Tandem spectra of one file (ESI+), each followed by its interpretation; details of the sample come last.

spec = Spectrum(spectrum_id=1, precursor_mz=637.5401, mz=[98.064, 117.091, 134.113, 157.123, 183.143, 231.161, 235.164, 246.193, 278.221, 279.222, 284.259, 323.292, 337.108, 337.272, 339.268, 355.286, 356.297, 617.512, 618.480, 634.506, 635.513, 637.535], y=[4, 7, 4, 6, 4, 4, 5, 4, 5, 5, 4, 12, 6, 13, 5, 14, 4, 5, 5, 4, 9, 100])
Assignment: Fragment formulas: 355.286 C21H39O4+, 337.272 C21H37O3+. Best ion formula, uncertain: C39H73O6+. It comes off at 9.7 min.

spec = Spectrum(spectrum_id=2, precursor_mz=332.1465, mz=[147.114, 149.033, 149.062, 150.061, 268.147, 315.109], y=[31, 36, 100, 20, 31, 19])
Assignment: Composition C18H22NO5+; not identified further. This scan alone may not settle the call. Much of the strong signal is not assigned to this ion. It comes off at 9.8 min.

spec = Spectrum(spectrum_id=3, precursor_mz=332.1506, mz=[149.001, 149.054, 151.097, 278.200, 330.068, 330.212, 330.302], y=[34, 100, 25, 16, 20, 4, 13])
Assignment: Composition C18H22NO5+; not identified further. This scan alone may not settle the call. Much of the strong signal is not assigned to this ion. It comes off at 9.8 min.

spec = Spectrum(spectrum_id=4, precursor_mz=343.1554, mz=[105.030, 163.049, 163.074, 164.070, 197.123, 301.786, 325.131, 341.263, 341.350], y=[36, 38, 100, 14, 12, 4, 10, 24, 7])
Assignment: Composition C20H23O5+; not identified further. This scan alone may not settle the call. Much of the strong signal is not assigned to this ion. It comes off at 9.8 min.

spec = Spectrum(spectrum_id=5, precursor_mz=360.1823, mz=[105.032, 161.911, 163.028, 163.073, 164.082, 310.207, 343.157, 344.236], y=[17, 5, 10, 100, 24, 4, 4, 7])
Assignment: Tentatively Di(propylene glycol) dibenzoate, CC(COCC(C)OC(=O)c1ccccc1)OC(=O)c1ccccc1 (C20H22O5, [M+NH4]+). Class: Benzene and substituted derivatives. It comes off at 9.7 min.
Chance of each structure for C20H22O5 [M+NH4]+: Di(propylene glycol) dibenzoate, CC(COCC(C)OC(=O)c1ccccc1)OC(=O)c1ccccc1, p=0.61 | 2-(2-benzoyloxypropoxy)propyl benzoate, CC(COC(=O)c1ccccc1)OCC(C)OC(=O)c1ccccc1, p=0.14 | 2-(1-benzoyloxypropan-2-yloxy)propyl benzoate, CC(COC(=O)c1ccccc1)OC(C)COC(=O)c1ccccc1, p=0.06 | 3-(3-benzoyloxypropoxy)propyl benzoate, O=C(OCCCOCCCOC(=O)c1ccccc1)c1ccccc1, p=0.04 | something else, p=0.15

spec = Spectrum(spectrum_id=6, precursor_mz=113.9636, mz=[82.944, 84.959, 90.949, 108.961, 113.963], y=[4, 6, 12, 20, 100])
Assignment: Reads as iron adduct ion (FeC2H4NO+). This scan alone may not settle the call. It comes off at 10.0 min.

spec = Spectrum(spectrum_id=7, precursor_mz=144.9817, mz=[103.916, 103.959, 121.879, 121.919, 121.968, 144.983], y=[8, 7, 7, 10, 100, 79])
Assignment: Composition C5H2N2NaS+; not identified further. This scan alone may not settle the call. Much of the strong signal is not assigned to this ion. It comes off at 9.9 min.

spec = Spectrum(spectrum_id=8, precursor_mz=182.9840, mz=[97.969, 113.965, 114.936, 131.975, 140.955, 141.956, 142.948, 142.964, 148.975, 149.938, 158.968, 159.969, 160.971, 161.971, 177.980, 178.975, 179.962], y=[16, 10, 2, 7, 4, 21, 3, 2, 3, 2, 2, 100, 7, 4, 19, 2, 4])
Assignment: Likely inorganic or metal-containing ion. It comes off at 10.0 min.

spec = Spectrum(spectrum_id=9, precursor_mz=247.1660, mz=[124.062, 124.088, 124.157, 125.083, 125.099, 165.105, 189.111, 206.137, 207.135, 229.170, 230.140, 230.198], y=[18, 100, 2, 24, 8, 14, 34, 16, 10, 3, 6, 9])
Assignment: Possibly a dimer of the ion at 124.088. Formula candidates: C11H23N2O4+, score 0.60. If C11H23N2O4+: fragment formulas: 230.140 C11H20NO4+, 207.135 C8H19N2O4+, 206.137 C9H20NO4+, 189.111 C9H17O4+. It comes off at 9.9 min.

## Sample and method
Source given for the study: environmental samples
MS platform: maXis
Material: soil swab near human cadaver
Setting: semi-arid steppe facility
Treatment: cadaver decomposition
Method: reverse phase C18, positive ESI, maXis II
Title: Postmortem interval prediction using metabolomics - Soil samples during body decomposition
